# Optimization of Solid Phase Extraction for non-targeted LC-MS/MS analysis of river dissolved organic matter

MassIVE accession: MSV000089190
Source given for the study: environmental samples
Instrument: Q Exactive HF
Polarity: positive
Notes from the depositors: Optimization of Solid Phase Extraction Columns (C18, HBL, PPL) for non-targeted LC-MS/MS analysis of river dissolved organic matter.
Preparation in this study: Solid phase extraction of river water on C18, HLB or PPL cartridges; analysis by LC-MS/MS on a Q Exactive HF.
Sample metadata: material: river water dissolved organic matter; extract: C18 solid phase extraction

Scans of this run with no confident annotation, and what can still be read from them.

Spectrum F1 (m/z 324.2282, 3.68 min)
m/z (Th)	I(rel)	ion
183.0847	41
165.0747	64
164.0705	56	C9H10NO2+
144.0644	26
124.0753	21
117.0910	28
116.0707	28
108.0814	67	C7H10N+
91.0544	56	C7H7+
74.0970	1000	C4H12N+
59.0499	113	C3H7O+
57.0706	109	C4H9+
Best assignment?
Ion formula probably C17H30N3O3+. Estimated probability 0.51.

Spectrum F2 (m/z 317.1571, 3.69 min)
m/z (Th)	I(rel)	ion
317.1565	1000	C13H26NaO7+ precursor
303.3379	76
281.1198	28
273.1107	34
271.0969	69
259.1518	124	C11H24NaO5+ loss of C2H2O2
253.0851	40
195.0800	27
185.0966	29
175.0751	73	C11H11O2+
157.0653	42	C11H9O+
151.0752	143	C9H11O2+
149.0596	79	C9H9O2+
137.0600	224	C8H9O2+
81.9173	26
Annotation?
Ion C13H26NaO7+, likely [M+Na]+ of C13H26O7; structure open. Another ion of the same compound would help confirm this. Estimated probability 0.72.

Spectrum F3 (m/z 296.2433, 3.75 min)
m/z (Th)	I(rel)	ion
222.1866	164
199.1708	59
182.0182	58
174.0188	67
117.0913	214	C6H13O2+
74.0971	97
72.0561	137
59.0499	1000	C3H7O+
57.0343	72	C3H5O+
Best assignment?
Ion formula probably C14H34NO5+. The call may need more than this one scan. Estimated probability 0.65.
Candidates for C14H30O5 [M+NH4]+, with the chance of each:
  1-[2-[2-[2-(2-ethoxyethoxy)ethoxy]ethoxy]ethoxy]butane, CCCCOCCOCCOCCOCCOCC, p=0.31
  other, p=0.69

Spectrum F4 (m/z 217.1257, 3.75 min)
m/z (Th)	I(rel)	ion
217.1271	135	C11H21O2S+ precursor
199.1152	58	C11H19OS+ loss of H2O
175.1115	48
173.0807	226
173.0134	45
171.1182	33
157.1007	31
155.0701	369
153.1280	42	C10H17O+ loss of CH4OS
147.1160	28
135.1169	538	C10H15+ loss of CH6O2S
129.0548	56
127.0759	35
119.0855	53	C9H11+ loss of C2H10O2S
111.0445	273	C6H7O2+
109.1014	114	C8H13+
107.0858	1000	C8H11+
105.0704	73	C8H9+
101.0600	70	C5H9O2+
98.0603	42
97.0655	148	C6H9O+
95.0858	97	C7H11+
93.0703	697	C7H9+
89.0600	47
83.0859	34
83.0500	144	C5H7O+
81.0705	81	C6H9+
79.0548	78	C6H7+
69.0704	111	C5H9+
69.0340	33
67.9411	28
67.8871	27
67.0549	40	C5H7+
59.0496	32
55.0550	112	C4H7+
53.0393	29
What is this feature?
Ion C11H21O2S+, likely [M+H]+ of C11H20O2S; structure open. Estimated probability 0.78.

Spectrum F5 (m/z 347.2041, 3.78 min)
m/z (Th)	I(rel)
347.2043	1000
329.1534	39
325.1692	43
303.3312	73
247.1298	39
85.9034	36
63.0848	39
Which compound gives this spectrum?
Ion formula C15H32NaO7+; adduct and structure open. Another ion of the same compound would help confirm this.

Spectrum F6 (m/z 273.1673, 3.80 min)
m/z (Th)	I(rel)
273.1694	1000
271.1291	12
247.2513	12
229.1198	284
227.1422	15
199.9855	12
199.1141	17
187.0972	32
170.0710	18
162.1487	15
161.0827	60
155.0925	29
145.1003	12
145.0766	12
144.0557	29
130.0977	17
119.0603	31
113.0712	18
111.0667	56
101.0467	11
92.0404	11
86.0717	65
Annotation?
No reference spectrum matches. No confident formula. Fragments with one fitting formula: 162.1487 C8H20NO2+, 155.0925 C6H11N4O+, 130.0977 C5H12N3O+, 119.0603 C7H7N2+, 113.0712 C5H9N2O+, 111.0667 C4H7N4+, 86.0717 C3H8N3+.

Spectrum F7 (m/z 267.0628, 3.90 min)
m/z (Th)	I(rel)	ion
267.0616	50	C9H16O7P+ precursor
249.0522	1000	C9H14O6P+ loss of H2O
231.1378	56
231.0421	239	C9H12O5P+ loss of 2 H2O
230.2923	45
225.2757	56
213.0307	219	C9H10O4P+ loss of 3 H2O
183.0515	136
182.0494	84
177.0320	107	C6H10O4P+ loss of C3H6O3
159.0207	189	C6H8O3P+
133.1012	61
131.0259	99
130.0649	128
123.0807	57	C8H11O+
102.9945	78
74.0971	428
57.0705	80	C4H9+
55.0185	162	C3H3O+
Annotation?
Tentatively 3-[bis(2-carboxyethyl)phosphoryl]propanoic acid, O=C(O)CCP(=O)(CCC(=O)O)CCC(=O)O (C9H15O7P, [M+H]+). Class: Carboxylic acids and derivatives. Estimated probability 0.52.
Candidates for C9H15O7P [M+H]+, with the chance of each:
  3-[bis(2-carboxyethyl)phosphoryl]propanoic acid, O=C(O)CCP(=O)(CCC(=O)O)CCC(=O)O, p=0.52
  other, p=0.48

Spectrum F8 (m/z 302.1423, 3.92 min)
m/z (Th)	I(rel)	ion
302.1414	209	C14H24NO4S+ precursor
222.1853	1000	C14H24NO+ loss of SO3
222.1599	25
135.0810	69	C9H11O+
121.0651	155	C8H9O+
107.0495	227	C7H7O+
What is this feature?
Tentatively Tapentadol O-sulfate, CCC(c1cccc(OS(=O)(=O)O)c1)C(C)CN(C)C (C14H23NO4S, [M+H]+). Class: Organic sulfuric acids and derivatives. Estimated probability 0.59.
Candidates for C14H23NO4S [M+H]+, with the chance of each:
  Tapentadol O-sulfate, CCC(c1cccc(OS(=O)(=O)O)c1)C(C)CN(C)C, p=0.59
  other, p=0.41

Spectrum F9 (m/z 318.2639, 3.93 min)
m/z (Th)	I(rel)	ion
218.9437	194
85.1015	55	C6H13+
74.0970	1000	C4H12N+
57.0706	83	C4H9+
What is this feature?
Ion C17H36NO4+, likely [M+H]+ of C17H35NO4; structure open. Estimated probability 0.73.

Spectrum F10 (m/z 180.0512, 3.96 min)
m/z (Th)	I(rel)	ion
180.0509	780	C6H14NOS2+ precursor
174.9845	133
165.0113	51
163.1478	263
138.1106	60
137.9863	50
132.0480	1000	C5H10NOS+ loss of CH4S
124.0755	48
104.0528	129	C4H10NS+ loss of C2H4OS
103.0090	63
102.0377	204	C4H8NS+ loss of C2H6OS
86.0604	121	C4H8NO+ loss of C2H6S2
76.0220	152	C2H6NS+
61.0113	107	C2H5S+
58.0658	111	C3H8N+
57.0705	47	C4H9+
56.0501	44	C3H6N+
What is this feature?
Ion formula probably C6H14NOS2+. Estimated probability 0.74.
Candidates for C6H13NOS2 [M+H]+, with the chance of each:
  N-ethyl-N-[methylsulfanyl(sulfinyl)methyl]ethanamine, CCN(CC)C(SC)=S=O, p=0.19
  other, p=0.81

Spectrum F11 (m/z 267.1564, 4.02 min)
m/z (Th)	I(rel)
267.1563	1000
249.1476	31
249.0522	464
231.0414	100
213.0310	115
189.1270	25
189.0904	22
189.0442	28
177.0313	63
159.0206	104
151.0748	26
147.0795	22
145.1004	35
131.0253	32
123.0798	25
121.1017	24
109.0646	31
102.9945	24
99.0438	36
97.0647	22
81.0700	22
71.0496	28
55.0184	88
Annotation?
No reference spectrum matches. No confident formula. Fragments with one fitting formula: 99.0438 C5H7O2+, 71.0496 C4H7O+.

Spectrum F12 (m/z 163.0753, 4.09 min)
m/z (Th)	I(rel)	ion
163.0750	1000	C10H11O2+ precursor
148.0519	104	C9H8O2+•
145.0648	72	C10H9O+ loss of H2O
139.9822	885
135.0806	756	C9H11O+ loss of CO
133.0647	25
132.0569	54
131.0493	114	C9H7O+ loss of CH4O
122.0364	38
121.0650	160	C8H9O+ loss of C2H2O
120.0572	97	C8H8O+•
117.0702	28
116.9665	316
107.0857	33
107.0493	37	C7H7O+ loss of C3H4O
105.0703	473	C8H9+ loss of C2H2O2
103.0546	346	C8H7+ loss of C2H4O2
98.9561	79
93.0701	30
91.0548	42	C7H7+ loss of C3H4O2
89.0601	58
80.9456	299
79.0548	106	C6H7+ loss of C4H4O2
57.0706	67
55.0551	20
55.0298	181
55.0185	65	C3H3O+
What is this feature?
Ion formula C10H11O2+; adduct and structure open. Estimated probability 1.00.

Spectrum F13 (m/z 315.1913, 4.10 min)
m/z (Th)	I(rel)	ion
74.0970	1000	C4H12N+
57.0706	108	C4H9+
Which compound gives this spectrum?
Ion formula probably C15H27N2O5+. Estimated probability 0.54.

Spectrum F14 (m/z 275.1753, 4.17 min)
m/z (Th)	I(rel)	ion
275.1749	574	C16H23N2O2+ precursor
257.1275	80
242.1048	68
229.1224	35
215.1432	47	C15H19O+ loss of CH4N2O
212.8135	38
194.0565	61
191.0814	1000	C10H11N2O2+ loss of C6H12
187.1106	54
174.0553	204	C10H8NO2+
173.0963	45	C12H13O+
173.0700	48
145.0759	140	C9H9N2+
138.0914	214	C8H12NO+
137.0838	185	C8H11NO+•
136.0756	123	C8H10NO+
109.0652	39
101.0595	43	C5H9O2+
85.1019	63	C6H13+
57.0707	50	C4H9+
What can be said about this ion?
Ion formula probably C16H23N2O2+. Estimated probability 0.59.
Candidates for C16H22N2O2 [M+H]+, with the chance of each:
  CCc1nc2c(C(=O)O)cccc2n1C(C)C(C)CC, p=0.15
  CCc1nc2c(C(=O)O)cccc2n1C(C)C(C)(C)C, p=0.05
  CCc1nc2cccc(C(=O)O)c2n1C(C)C(C)(C)C, p=0.03
  other, p=0.77

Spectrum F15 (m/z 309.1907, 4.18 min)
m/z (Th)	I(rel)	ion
303.3254	22
291.1707	190
219.2160	60
166.0864	199
138.0914	33
126.0915	637
117.0549	396	C5H9O3+
89.0600	20
83.0861	352	C6H11+
59.0498	1000	C3H7O+
55.0549	104	C4H7+
Identity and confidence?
Ion C14H29O7+, likely [M+H]+ of C14H28O7; structure open. This scan alone may not settle the call. Estimated probability 0.79.

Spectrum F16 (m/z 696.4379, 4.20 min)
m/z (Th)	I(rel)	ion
551.3394	46
303.3364	62
219.1100	147
179.9140	45
133.0862	420	C6H13O3+ from *CCOCCOCCO
129.1680	43
89.0602	1000	C4H9O2+ from *CCOCCO
87.0443	172	C4H7O2+
Best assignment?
[M+NH4]+ of C30H62O16, probably HO-PEG15-OH, OCCOCCOCCOCCOCCOCCOCCOCCOCCOCCOCCOCCOCCOCCOCCO. Class: Organooxygen compounds. Estimated probability 0.86.
Candidates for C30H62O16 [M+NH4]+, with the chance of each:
  HO-PEG15-OH, OCCOCCOCCOCCOCCOCCOCCOCCOCCOCCOCCOCCOCCOCCOCCO, p=0.86
  other, p=0.14
